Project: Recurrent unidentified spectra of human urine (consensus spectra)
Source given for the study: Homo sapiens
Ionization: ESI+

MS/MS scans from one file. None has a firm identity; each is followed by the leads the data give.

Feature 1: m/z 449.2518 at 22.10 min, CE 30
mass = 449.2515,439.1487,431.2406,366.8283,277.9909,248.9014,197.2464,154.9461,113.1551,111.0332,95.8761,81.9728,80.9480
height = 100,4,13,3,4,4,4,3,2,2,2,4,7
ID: Precursor loses H2O to 431.2406. Tentative composition C23H38NaO7+. This scan alone may not settle the call.

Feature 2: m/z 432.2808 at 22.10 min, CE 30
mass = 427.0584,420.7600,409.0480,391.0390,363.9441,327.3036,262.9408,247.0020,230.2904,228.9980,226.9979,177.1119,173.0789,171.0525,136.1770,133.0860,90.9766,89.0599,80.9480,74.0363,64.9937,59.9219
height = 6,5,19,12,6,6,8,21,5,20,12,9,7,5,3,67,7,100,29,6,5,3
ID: [M+NH4]+ of C18H38O10, probably Nonaethylene glycol, OCCOCCOCCOCCOCCOCCOCCOCCOCCO. This scan alone may not settle the call.
Chance of each structure for C18H38O10 [M+NH4]+: Nonaethylene glycol, OCCOCCOCCOCCOCCOCCOCCOCCOCCO (70%); not listed (30%)

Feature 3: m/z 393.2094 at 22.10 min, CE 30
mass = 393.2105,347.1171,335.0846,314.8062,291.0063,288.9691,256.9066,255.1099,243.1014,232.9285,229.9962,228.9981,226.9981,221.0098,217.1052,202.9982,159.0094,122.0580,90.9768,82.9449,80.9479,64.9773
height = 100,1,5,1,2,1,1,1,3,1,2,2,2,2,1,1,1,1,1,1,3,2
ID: Composition C16H34NaO9+; not identified further. Another ion of the same compound would help confirm this.

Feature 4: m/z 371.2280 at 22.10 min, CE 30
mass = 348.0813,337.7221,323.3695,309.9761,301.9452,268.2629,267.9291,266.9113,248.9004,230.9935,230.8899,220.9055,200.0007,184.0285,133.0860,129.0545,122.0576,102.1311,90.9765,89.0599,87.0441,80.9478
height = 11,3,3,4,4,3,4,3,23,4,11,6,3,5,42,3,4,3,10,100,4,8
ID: [M+H]+ of C16H34O9; best candidate, uncertain: Octaethylene glycol, OCCOCCOCCOCCOCCOCCOCCOCCO.
Chance of each structure for C16H34O9 [M+H]+: Octaethylene glycol, OCCOCCOCCOCCOCCOCCOCCOCCO (67%); not listed (33%)

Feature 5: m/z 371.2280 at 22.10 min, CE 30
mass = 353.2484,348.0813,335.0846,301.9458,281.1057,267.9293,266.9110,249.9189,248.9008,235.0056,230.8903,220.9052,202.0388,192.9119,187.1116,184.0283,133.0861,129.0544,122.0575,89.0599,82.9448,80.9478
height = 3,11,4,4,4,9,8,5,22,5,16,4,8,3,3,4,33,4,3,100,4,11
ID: [M+H]+ of C16H34O9; best candidate, uncertain: Octaethylene glycol, OCCOCCOCCOCCOCCOCCOCCOCCO.
Chance of each structure for C16H34O9 [M+H]+: Octaethylene glycol, OCCOCCOCCOCCOCCOCCOCCOCCO (67%); not listed (33%)

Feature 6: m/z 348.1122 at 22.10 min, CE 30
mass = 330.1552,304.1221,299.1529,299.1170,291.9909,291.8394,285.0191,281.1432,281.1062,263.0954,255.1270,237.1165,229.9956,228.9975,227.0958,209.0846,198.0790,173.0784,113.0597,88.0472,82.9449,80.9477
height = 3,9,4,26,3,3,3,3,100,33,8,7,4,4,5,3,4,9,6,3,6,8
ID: Likely metal adduct ion.

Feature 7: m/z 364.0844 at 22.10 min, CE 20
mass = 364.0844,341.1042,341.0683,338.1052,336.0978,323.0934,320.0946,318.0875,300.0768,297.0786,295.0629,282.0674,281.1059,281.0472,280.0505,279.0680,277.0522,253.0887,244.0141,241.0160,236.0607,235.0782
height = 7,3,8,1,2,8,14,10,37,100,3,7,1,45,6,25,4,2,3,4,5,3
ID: Likely metal adduct ion.

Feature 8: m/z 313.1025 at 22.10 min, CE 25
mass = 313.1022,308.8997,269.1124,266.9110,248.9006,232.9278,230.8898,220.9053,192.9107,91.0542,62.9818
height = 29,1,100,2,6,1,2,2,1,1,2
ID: Precursor loses CO2 to 269.1124. Candidate ion formulas, none certain: C16H22ClO2S+ 0.29.

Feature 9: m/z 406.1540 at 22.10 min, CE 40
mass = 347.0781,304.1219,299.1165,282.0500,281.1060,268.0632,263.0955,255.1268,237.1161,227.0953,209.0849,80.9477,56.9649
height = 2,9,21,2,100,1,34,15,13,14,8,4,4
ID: Candidate ion formulas, none certain: C17H28NO8S+ 0.17.

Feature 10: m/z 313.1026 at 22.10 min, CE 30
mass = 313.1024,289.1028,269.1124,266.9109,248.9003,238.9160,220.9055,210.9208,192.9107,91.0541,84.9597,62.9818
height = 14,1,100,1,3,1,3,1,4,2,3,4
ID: Precursor loses CO2 to 269.1124. Candidate ion formulas, none certain: C16H22ClO2S+ 0.39.

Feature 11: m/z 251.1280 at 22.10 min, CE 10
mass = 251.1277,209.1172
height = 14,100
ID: Precursor loses C2H2O to 209.1172. Composition C14H19O4+; not identified further. This scan alone may not settle the call.
Chance of each structure for C14H20O5 [M+H-H2O]+: CCCCCc1oc(CCC(=O)O)c(C(=O)O)c1C (14%); not listed (86%)

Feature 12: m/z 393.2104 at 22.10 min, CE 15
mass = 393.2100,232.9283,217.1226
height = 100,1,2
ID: Composition C16H34NaO9+; not identified further. Another ion of the same compound would help confirm this.

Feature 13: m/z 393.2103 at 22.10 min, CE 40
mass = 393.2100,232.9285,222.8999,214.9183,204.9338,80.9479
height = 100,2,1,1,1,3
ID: Composition C16H34NaO9+; not identified further. Another ion of the same compound would help confirm this.

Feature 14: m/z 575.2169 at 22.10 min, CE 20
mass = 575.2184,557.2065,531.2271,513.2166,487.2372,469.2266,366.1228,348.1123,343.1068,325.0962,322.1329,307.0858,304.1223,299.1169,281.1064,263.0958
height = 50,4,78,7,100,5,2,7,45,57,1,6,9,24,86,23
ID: Precursor loses CO2 to 531.2271. Candidate ion formulas, none certain: C26H41O10P2+ 0.75. Top candidate: [M+H]+ of C26H40O10P2.

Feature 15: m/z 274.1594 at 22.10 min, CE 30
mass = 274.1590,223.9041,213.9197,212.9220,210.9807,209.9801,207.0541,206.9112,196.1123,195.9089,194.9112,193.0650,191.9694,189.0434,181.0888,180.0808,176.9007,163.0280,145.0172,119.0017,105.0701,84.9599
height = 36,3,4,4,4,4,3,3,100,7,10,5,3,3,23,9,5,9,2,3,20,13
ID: Precursor loses C6H6 to 196.1123. Candidate ion formulas, none certain: C20H20N+ 0.75. Top candidate: [M+H]+ of C20H19N.

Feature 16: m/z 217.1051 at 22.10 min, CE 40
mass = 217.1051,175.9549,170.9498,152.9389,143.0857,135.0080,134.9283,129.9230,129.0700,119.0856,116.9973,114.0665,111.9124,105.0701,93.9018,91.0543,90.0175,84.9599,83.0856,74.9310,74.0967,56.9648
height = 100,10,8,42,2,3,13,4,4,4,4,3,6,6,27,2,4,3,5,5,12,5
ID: Small ions: 129.0700 C10H9+, 119.0856 C9H11+, 114.0665 C4H8N3O+, 105.0701 C8H9+, 74.0967 C4H12N+.

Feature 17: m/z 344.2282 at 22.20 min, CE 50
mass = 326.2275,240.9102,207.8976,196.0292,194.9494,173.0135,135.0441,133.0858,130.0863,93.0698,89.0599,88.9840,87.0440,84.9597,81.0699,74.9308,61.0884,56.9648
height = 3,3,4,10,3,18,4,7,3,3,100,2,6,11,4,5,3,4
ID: [M+NH4]+ of C14H30O8; best candidate, uncertain: heptaethylene glycol, OCCOCCOCCOCCOCCOCCOCCO.
Chance of each structure for C14H30O8 [M+NH4]+: heptaethylene glycol, OCCOCCOCCOCCOCCOCCOCCO (68%); not listed (32%)

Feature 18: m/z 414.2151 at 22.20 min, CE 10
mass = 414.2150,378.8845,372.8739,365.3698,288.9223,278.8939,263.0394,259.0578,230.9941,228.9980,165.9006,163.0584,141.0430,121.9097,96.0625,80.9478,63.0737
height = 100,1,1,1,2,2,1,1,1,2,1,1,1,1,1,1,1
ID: Tentative composition C21H33KN3O3+. Another ion of the same compound would help confirm this.

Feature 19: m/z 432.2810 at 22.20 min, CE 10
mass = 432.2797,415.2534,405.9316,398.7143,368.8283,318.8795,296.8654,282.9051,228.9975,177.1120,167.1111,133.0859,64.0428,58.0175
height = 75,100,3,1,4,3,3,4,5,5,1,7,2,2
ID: [M+NH4]+ of C18H38O10, probably Nonaethylene glycol, OCCOCCOCCOCCOCCOCCOCCOCCOCCO.
Chance of each structure for C18H38O10 [M+NH4]+: Nonaethylene glycol, OCCOCCOCCOCCOCCOCCOCCOCCOCCO (85%); not listed (15%)

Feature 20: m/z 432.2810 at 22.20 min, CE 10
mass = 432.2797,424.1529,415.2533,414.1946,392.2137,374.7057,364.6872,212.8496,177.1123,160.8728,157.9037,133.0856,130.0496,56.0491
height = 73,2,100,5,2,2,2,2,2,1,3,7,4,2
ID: [M+NH4]+ of C18H38O10, probably Nonaethylene glycol, OCCOCCOCCOCCOCCOCCOCCOCCOCCO. Likely class: Organooxygen compounds. This scan alone may not settle the call.
Chance of each structure for C18H38O10 [M+NH4]+: Nonaethylene glycol, OCCOCCOCCOCCOCCOCCOCCOCCOCCO (71%); not listed (29%)

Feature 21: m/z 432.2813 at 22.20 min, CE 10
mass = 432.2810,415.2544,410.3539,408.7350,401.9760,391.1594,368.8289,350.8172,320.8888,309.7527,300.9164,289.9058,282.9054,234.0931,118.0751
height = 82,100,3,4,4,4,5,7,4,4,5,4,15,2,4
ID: Precursor loses NH3 to 415.2544. [M+NH4]+ of C18H38O10, probably Nonaethylene glycol, OCCOCCOCCOCCOCCOCCOCCOCCOCCO. This scan alone may not settle the call.
Chance of each structure for C18H38O10 [M+NH4]+: Nonaethylene glycol, OCCOCCOCCOCCOCCOCCOCCOCCOCCO (71%); not listed (29%)

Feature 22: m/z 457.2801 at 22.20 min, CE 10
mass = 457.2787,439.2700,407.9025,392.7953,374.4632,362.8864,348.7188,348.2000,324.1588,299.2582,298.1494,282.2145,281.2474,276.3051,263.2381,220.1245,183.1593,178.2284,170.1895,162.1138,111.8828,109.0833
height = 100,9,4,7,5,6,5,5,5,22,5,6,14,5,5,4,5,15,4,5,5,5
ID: Precursor loses H2O to 439.2700, C6H8O6 to 281.2474. Tentative composition C24H41O8+.
